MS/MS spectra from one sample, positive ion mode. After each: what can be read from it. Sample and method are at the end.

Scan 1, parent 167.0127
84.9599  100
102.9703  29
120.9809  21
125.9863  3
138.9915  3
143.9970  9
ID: Reads as inorganic or metal-containing ion. Confidence 0.80. Retention 7.2 min.

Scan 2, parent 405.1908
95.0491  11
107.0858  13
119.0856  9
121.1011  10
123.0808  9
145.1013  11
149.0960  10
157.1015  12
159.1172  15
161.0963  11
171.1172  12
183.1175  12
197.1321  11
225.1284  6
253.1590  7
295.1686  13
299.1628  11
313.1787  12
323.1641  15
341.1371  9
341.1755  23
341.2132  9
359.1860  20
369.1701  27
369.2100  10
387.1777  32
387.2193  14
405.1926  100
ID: Low-mass fragments fit 171.1172 C13H15+, 159.1172 C12H15+, 149.0960 C10H13O+, 123.0808 C8H11O+, 121.1011 C9H13+, 119.0856 C9H11+, 107.0858 C8H11+, 95.0491 C6H7O+. Formula: undetermined. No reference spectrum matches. Retention 7.0 min.

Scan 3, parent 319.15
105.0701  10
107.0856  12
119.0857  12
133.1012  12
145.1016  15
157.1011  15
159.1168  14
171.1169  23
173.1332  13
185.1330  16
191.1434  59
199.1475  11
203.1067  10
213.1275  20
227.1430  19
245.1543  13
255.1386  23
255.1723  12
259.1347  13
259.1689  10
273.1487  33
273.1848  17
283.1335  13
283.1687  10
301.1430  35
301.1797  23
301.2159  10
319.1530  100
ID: Low-mass fragments fit 173.1332 C13H17+, 159.1168 C12H15+, 133.1012 C10H13+, 119.0857 C9H11+, 107.0856 C8H11+, 105.0701 C8H9+. Formula: undetermined. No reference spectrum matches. Retention 6.9 min.

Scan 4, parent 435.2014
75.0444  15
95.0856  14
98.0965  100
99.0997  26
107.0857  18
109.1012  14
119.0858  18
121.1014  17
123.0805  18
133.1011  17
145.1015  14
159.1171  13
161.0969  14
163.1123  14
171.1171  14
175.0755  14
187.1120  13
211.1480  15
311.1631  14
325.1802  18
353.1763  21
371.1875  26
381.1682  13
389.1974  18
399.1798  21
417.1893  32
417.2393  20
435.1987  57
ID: Low-mass fragments fit 171.1171 C13H15+, 163.1123 C11H15O+, 159.1171 C12H15+, 133.1011 C10H13+, 123.0805 C8H11O+, 121.1014 C9H13+, 119.0858 C9H11+, 109.1012 C8H13+, 107.0857 C8H11+, 98.0965 C6H12N+, 95.0856 C7H11+, 75.0444 C3H7O2+. Formula: undetermined. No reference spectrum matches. Retention 7.0 min.

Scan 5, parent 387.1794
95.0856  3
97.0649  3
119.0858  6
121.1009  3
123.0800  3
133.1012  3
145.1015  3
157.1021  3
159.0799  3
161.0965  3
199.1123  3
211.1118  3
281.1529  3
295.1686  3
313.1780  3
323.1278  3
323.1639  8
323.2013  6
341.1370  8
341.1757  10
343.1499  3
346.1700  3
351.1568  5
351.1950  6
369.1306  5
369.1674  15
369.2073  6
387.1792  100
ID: Low-mass fragments fit 133.1012 C10H13+, 123.0800 C8H11O+, 121.1009 C9H13+, 119.0858 C9H11+, 97.0649 C6H9O+, 95.0856 C7H11+. Formula: undetermined. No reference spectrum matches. Retention 6.9 min.

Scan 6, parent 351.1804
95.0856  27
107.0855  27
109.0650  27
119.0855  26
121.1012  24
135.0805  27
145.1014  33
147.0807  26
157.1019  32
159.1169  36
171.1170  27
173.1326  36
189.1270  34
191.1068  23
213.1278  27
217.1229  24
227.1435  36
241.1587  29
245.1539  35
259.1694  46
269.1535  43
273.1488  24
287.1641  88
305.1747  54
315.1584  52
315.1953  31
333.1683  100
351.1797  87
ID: Low-mass fragments fit 173.1326 C13H17+, 171.1170 C13H15+, 159.1169 C12H15+, 135.0805 C9H11O+, 121.1012 C9H13+, 119.0855 C9H11+, 109.0650 C7H9O+, 107.0855 C8H11+, 95.0856 C7H11+. Formula: undetermined. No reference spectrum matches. Retention 7.2 min.

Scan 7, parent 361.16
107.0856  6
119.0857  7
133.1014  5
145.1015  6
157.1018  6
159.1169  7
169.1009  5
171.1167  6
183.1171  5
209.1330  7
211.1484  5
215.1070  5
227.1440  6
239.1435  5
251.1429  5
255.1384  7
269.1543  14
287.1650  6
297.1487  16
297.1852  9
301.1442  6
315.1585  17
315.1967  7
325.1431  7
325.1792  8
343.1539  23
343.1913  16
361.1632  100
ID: Low-mass fragments fit 171.1167 C13H15+, 169.1009 C13H13+, 159.1169 C12H15+, 133.1014 C10H13+, 119.0857 C9H11+, 107.0856 C8H11+. Formula: undetermined. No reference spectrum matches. Retention 6.8 min.

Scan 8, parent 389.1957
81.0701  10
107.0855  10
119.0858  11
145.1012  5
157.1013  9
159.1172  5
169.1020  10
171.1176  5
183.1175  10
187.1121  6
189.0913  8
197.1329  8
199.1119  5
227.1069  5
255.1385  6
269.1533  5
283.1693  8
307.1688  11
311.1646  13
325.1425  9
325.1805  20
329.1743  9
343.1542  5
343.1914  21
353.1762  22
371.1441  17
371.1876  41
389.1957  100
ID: Low-mass fragments fit 159.1172 C12H15+, 119.0858 C9H11+, 107.0855 C8H11+, 81.0701 C6H9+. Formula: undetermined. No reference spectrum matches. Retention 7.1 min.

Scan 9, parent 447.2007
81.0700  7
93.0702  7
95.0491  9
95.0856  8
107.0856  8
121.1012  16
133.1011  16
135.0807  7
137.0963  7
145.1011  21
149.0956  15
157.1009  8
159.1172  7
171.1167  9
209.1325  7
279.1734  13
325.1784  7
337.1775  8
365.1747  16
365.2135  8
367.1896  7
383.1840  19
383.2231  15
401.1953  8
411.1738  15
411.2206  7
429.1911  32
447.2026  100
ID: Low-mass fragments fit 171.1167 C13H15+, 159.1172 C12H15+, 137.0963 C9H13O+, 135.0807 C9H11O+, 133.1011 C10H13+, 121.1012 C9H13+, 107.0856 C8H11+, 95.0856 C7H11+, 95.0491 C6H7O+, 93.0702 C7H9+, 81.0700 C6H9+. Formula: undetermined. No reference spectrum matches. Retention 6.9 min.

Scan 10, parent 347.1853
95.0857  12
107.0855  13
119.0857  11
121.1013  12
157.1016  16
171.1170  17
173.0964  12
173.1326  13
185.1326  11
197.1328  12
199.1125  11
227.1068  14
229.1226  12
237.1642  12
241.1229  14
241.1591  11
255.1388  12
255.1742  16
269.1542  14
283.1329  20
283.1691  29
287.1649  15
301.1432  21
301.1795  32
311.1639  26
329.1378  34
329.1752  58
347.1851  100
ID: Low-mass fragments fit 173.1326 C13H17+, 171.1170 C13H15+, 121.1013 C9H13+, 119.0857 C9H11+, 107.0855 C8H11+, 95.0857 C7H11+. Formula: undetermined. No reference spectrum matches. Retention 6.9 min.

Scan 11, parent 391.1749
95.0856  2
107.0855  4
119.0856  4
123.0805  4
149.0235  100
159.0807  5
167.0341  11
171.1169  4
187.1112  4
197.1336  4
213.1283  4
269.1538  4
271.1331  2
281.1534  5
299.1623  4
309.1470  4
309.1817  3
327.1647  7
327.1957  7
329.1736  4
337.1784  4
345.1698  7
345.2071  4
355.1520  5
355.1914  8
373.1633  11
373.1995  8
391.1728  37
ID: Formula: undetermined. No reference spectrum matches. Retention 7.2 min.

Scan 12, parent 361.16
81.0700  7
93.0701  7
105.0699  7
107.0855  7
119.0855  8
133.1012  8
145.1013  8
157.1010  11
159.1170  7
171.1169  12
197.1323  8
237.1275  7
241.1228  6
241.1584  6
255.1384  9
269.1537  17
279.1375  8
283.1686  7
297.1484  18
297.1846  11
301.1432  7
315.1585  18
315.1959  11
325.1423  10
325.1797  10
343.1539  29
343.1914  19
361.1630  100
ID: Reads as calcium adduct ion (CaC15H31NO4S+). Confidence 0.56. Retention 7.2 min.

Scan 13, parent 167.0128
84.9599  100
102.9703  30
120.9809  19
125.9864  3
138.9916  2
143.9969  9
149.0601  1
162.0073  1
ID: Reads as inorganic or metal-containing ion. Confidence 0.80. Retention 7.1 min.

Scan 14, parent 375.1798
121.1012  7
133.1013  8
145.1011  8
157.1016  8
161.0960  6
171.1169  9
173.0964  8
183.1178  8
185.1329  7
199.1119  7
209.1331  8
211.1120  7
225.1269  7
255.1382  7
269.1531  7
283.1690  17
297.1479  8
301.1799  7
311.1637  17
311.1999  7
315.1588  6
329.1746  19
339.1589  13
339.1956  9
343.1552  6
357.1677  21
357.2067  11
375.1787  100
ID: Low-mass fragments fit 171.1169 C13H15+, 133.1013 C10H13+, 121.1012 C9H13+. Formula: undetermined. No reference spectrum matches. Retention 7.1 min.

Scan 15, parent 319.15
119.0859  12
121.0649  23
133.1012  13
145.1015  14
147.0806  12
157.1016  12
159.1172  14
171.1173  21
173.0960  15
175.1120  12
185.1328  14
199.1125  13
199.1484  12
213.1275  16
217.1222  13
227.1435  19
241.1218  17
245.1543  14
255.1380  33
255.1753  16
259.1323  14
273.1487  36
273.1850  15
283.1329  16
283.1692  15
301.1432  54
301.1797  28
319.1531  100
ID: Low-mass fragments fit 159.1172 C12H15+, 133.1012 C10H13+, 121.0649 C8H9O+, 119.0859 C9H11+. Formula: undetermined. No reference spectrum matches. Retention 7.0 min.

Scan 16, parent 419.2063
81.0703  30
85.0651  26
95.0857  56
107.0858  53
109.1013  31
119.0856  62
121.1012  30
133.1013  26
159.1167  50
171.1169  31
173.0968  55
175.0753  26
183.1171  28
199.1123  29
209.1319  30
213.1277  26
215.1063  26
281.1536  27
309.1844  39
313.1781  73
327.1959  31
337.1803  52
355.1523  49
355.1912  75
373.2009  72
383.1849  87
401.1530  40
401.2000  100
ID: Low-mass fragments fit 171.1169 C13H15+, 159.1167 C12H15+, 133.1013 C10H13+, 121.1012 C9H13+, 119.0856 C9H11+, 109.1013 C8H13+, 107.0858 C8H11+, 95.0857 C7H11+, 85.0651 C5H9O+, 81.0703 C6H9+. Formula: undetermined. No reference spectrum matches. Retention 7.2 min.

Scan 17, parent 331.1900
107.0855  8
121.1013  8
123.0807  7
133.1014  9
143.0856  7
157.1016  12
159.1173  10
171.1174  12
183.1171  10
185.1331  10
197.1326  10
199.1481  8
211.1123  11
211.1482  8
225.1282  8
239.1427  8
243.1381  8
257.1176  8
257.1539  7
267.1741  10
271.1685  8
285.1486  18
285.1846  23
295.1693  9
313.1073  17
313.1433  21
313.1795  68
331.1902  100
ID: Low-mass fragments fit 171.1174 C13H15+, 159.1173 C12H15+, 143.0856 C11H11+, 133.1014 C10H13+, 123.0807 C8H11O+, 121.1013 C9H13+, 107.0855 C8H11+. Formula: undetermined. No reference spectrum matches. Retention 7.2 min.

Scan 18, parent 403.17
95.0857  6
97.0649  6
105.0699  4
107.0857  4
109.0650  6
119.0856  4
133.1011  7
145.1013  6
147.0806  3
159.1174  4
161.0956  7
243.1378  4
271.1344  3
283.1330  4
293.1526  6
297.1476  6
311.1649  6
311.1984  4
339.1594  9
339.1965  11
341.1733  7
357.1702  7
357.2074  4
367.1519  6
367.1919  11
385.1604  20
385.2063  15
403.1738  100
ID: Low-mass fragments fit 159.1174 C12H15+, 133.1011 C10H13+, 119.0856 C9H11+, 109.0650 C7H9O+, 107.0857 C8H11+, 105.0699 C8H9+, 97.0649 C6H9O+, 95.0857 C7H11+. Formula: undetermined. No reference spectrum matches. Retention 6.9 min.

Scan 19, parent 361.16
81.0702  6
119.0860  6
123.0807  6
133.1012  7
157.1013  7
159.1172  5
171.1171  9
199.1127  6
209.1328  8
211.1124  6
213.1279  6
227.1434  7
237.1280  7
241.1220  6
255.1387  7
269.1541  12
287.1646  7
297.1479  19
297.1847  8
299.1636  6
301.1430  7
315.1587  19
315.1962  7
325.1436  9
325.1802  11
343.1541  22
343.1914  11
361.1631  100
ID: Low-mass fragments fit 171.1171 C13H15+, 159.1172 C12H15+, 133.1012 C10H13+, 123.0807 C8H11O+, 119.0860 C9H11+, 81.0702 C6H9+. Formula: undetermined. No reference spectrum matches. Retention 7.0 min.

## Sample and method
Source given for the study: environmental samples
Instrument: Q Exactive
Preparation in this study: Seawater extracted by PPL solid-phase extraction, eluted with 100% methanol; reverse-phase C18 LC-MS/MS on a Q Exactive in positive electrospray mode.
Sample: extract: PPL solid-phase extraction, methanol elution; method: C18 reverse phase, positive ESI, Q Exactive; material: seawater dissolved organic matter
Dataset: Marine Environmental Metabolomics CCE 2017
